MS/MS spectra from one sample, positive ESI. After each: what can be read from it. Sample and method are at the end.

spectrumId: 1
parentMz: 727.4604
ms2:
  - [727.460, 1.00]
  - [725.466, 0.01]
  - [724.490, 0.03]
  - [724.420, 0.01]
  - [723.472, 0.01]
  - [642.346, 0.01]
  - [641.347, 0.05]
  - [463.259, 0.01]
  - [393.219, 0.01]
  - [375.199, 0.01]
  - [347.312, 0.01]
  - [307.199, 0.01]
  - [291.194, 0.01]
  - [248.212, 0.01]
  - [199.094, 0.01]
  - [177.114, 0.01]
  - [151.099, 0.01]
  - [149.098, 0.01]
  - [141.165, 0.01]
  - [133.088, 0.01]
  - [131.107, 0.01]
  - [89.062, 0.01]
Ion formula probably C39H67O12+. A better scan would help confirm this. RT 373 s.

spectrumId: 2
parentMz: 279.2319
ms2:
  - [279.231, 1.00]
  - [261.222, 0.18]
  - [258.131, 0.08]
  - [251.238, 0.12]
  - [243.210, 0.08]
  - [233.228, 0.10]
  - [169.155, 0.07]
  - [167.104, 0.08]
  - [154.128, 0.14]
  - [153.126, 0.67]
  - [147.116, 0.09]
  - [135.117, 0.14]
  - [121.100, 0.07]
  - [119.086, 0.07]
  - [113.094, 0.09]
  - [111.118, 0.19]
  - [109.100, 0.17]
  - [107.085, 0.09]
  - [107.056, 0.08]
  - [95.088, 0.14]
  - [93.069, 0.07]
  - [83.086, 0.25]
Ion formula C18H31O2+; adduct and structure open. RT 374 s.

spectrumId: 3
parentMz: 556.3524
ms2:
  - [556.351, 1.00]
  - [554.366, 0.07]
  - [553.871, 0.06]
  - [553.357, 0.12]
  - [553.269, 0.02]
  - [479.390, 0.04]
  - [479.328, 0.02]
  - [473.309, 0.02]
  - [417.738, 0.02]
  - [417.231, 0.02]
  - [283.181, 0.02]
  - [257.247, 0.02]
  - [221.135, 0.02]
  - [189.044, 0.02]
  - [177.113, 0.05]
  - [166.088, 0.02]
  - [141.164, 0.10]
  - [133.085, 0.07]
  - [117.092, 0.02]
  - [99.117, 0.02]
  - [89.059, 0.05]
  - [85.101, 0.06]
Low-mass fragments fit 141.164 C10H21+, 133.085 C6H13O3+, 99.117 C7H15+, 85.101 C6H13+. Commonly read as 133.085 (polyethylene glycol unit), though other structures fit. No confident formula. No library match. RT 375 s.

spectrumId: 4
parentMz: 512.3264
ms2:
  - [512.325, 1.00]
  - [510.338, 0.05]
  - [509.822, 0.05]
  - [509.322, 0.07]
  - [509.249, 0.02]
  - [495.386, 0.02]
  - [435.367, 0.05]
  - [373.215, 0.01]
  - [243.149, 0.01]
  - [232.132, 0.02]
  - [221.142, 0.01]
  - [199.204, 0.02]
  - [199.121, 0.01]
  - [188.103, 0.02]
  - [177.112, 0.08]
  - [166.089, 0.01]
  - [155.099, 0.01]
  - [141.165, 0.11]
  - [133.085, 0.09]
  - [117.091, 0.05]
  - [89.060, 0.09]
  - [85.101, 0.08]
Low-mass fragments fit 133.085 C6H13O3+, 89.060 C4H9O2+, 85.101 C6H13+. Commonly read as 133.085 (polyethylene glycol unit), 89.060 (polyethylene glycol unit), though other structures fit. No confident formula. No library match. RT 376 s.

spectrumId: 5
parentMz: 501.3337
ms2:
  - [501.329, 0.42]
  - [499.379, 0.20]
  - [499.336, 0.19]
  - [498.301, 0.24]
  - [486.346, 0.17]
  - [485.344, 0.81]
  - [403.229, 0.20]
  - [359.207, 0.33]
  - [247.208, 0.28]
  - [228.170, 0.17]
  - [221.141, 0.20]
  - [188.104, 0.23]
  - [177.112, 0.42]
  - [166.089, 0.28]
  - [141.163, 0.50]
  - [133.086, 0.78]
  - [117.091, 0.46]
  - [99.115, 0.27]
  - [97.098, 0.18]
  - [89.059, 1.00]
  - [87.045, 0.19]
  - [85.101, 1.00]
Low-mass fragments fit 133.086 C6H13O3+, 89.059 C4H9O2+, 85.101 C6H13+. Commonly read as 133.086 (polyethylene glycol unit), 89.059 (polyethylene glycol unit), though other structures fit. No confident formula. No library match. RT 376 s.

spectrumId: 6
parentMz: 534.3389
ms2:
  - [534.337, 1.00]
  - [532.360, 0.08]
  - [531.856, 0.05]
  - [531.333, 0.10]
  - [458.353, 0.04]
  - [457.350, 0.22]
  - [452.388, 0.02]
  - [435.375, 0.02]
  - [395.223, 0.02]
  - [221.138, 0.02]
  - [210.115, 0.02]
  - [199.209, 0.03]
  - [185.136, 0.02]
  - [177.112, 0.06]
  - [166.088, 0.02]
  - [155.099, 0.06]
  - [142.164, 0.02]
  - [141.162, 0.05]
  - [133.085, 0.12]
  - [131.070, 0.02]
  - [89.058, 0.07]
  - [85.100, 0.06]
Low-mass fragments fit 133.085 C6H13O3+, 131.070 C6H11O3+. Commonly read as 133.085 (polyethylene glycol unit), though other structures fit. No confident formula. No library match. RT 376 s.

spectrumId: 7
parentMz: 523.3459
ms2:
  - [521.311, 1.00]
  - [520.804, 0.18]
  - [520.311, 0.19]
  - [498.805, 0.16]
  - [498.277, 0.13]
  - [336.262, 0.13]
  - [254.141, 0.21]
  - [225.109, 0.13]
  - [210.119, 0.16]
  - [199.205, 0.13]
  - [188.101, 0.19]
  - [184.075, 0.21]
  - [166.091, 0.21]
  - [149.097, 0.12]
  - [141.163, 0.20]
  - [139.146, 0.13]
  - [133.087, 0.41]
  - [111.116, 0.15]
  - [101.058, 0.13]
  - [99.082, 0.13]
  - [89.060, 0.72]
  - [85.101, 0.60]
Low-mass fragments fit 141.163 C10H21+, 85.101 C6H13+. No confident formula. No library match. RT 376 s.

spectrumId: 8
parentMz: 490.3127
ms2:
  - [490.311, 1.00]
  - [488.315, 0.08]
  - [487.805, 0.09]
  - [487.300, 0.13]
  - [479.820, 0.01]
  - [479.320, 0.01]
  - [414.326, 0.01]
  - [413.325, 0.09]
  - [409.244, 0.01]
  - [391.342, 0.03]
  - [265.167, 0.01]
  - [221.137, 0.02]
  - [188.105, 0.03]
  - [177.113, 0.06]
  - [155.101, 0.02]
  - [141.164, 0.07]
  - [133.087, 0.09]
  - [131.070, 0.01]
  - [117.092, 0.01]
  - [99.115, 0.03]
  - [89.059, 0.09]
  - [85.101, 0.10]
Low-mass fragments fit 141.164 C10H21+, 131.070 C6H11O3+, 89.059 C4H9O2+, 85.101 C6H13+. Commonly read as 89.059 (polyethylene glycol unit), though other structures fit. No confident formula. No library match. RT 377 s.

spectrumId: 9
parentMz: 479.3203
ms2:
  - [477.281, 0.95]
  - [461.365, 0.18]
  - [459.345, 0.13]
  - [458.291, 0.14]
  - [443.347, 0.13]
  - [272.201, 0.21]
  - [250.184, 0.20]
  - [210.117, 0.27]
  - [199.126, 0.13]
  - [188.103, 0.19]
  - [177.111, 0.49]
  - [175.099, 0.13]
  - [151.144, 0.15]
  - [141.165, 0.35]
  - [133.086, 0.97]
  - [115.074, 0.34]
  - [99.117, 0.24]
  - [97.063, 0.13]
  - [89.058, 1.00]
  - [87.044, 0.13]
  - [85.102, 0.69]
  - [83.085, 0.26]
Low-mass fragments fit 99.117 C7H15+, 87.044 C4H7O2+. No confident formula. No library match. RT 377 s.

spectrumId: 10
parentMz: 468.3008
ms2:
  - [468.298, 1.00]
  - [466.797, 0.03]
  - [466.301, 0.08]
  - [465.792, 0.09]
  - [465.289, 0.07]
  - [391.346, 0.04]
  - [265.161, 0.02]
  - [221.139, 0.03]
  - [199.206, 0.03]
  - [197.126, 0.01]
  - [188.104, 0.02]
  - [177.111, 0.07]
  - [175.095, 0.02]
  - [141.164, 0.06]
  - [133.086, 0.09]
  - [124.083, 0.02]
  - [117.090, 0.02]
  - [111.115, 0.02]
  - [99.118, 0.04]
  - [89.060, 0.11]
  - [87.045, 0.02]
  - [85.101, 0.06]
Low-mass fragments fit 133.086 C6H13O3+, 89.060 C4H9O2+, 85.101 C6H13+. Commonly read as 133.086 (polyethylene glycol unit), 89.060 (polyethylene glycol unit), though other structures fit. No confident formula. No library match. RT 377 s.

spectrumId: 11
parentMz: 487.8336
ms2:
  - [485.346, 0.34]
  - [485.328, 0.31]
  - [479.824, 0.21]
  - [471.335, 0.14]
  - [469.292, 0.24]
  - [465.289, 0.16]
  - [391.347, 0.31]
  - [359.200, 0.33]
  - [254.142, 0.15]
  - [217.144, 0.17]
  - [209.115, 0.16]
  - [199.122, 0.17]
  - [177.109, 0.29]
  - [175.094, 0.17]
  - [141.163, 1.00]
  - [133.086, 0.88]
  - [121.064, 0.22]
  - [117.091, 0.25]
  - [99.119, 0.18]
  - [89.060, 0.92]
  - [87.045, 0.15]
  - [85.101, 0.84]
Low-mass fragments fit 141.163 C10H21+, 117.091 C6H13O2+, 89.060 C4H9O2+, 85.101 C6H13+. Commonly read as 89.060 (polyethylene glycol unit), though other structures fit. No confident formula. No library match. RT 377 s.

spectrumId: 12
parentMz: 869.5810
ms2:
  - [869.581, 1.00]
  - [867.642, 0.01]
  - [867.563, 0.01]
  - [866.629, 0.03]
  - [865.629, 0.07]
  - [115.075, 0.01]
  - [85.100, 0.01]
Ion formula probably C42H86NaO16+. Another ion of the same compound would help confirm this. RT 378 s.

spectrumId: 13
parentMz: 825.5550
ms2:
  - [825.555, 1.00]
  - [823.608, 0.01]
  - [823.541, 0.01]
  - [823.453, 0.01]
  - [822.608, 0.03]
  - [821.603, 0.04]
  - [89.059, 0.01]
Ion formula probably C40H82NaO15+. Another ion of the same compound would help confirm this. RT 378 s.

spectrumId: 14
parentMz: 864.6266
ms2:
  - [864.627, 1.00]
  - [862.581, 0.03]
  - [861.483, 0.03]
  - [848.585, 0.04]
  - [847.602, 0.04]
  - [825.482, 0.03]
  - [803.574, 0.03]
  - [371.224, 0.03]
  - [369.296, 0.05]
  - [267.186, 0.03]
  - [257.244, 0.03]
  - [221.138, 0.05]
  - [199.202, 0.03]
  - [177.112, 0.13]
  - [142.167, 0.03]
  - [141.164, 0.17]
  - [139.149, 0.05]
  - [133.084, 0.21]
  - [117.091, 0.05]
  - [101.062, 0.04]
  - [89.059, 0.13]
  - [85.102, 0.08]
Ion formula probably C42H90NO16+. A better scan would help confirm this. RT 378 s.

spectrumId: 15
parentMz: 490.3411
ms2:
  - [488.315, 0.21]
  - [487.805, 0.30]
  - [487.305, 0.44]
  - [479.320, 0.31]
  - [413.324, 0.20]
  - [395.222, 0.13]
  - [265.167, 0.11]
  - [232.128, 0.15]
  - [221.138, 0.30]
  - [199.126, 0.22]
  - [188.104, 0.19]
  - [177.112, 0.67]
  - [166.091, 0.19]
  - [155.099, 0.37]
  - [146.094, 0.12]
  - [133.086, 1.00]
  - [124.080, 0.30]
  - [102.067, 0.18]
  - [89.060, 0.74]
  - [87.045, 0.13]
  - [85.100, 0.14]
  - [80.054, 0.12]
Low-mass fragments fit 133.086 C6H13O3+. Commonly read as 133.086 (polyethylene glycol unit), though other structures fit. No confident formula. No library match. RT 379 s.

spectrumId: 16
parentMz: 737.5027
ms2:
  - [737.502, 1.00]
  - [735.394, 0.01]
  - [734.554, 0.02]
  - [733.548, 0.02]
Ion formula probably C36H74NaO13+. A better scan would help confirm this. RT 380 s.

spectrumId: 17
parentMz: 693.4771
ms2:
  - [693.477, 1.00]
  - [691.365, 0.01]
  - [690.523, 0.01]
Ion formula probably C34H70NaO12+. Another ion of the same compound would help confirm this. RT 380 s.

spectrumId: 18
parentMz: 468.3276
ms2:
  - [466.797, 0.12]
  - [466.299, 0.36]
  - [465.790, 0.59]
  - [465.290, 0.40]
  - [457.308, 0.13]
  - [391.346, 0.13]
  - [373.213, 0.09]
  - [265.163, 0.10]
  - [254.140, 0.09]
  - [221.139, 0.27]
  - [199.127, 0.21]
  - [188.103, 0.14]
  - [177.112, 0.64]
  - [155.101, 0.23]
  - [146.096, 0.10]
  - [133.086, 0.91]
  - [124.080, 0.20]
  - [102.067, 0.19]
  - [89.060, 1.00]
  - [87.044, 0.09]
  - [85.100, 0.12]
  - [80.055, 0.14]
Low-mass fragments fit 146.096 C10H12N+, 133.086 C6H13O3+, 89.060 C4H9O2+, 87.044 C4H7O2+. Commonly read as 133.086 (polyethylene glycol unit), 89.060 (polyethylene glycol unit), though other structures fit. No confident formula. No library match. RT 380 s.

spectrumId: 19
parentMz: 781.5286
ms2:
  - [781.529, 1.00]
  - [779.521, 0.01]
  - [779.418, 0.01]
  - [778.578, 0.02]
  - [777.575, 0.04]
Ion formula probably C38H78NaO14+. Another ion of the same compound would help confirm this. RT 380 s.

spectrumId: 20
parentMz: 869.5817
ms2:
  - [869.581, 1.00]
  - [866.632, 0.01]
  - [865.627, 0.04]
Ion formula probably C42H86NaO16+. Another ion of the same compound would help confirm this. RT 381 s.

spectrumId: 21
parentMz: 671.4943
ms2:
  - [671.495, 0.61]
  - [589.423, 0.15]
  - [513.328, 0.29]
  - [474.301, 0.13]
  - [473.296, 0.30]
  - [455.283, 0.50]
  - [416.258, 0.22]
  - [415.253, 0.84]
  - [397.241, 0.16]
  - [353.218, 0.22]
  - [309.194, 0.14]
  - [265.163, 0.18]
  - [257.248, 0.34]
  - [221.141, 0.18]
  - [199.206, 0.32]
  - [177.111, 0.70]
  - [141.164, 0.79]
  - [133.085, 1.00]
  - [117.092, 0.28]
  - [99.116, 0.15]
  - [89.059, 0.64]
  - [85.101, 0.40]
Ion C34H71O12+, likely [M+H]+ of C34H70O12; structure open. Confidence 0.75. RT 381 s.
Candidates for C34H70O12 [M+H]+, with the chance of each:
0.38 CCCCCCCCCCCCOCCOCCOCCOCCOCCOCCOCCOCCOCCOCCOCCO
0.62 something else
Assigned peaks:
671.495 C34H71O12+ precursor
455.283 C21H43O10+
415.253 C18H39O10+
397.241 C18H37O9+
265.163 C12H25O6+
257.248 C16H33O2+
199.206 C13H27O+
177.111 C8H17O4+
141.164 C10H21+
133.085 C6H13O3+
117.092 C6H13O2+
99.116 C7H15+
89.059 C4H9O2+
85.101 C6H13+

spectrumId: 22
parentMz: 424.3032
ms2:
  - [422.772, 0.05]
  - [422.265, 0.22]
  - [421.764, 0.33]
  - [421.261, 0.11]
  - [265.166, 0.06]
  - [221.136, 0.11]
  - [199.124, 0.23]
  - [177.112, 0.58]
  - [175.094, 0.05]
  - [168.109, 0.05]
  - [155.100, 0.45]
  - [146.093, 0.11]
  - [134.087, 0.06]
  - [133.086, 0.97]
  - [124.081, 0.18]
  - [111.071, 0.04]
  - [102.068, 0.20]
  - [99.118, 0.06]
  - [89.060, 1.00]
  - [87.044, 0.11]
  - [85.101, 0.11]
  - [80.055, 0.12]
Low-mass fragments fit 133.086 C6H13O3+, 89.060 C4H9O2+, 87.044 C4H7O2+, 85.101 C6H13+. Commonly read as 133.086 (polyethylene glycol unit), 89.060 (polyethylene glycol unit), though other structures fit. No confident formula. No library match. RT 381 s.
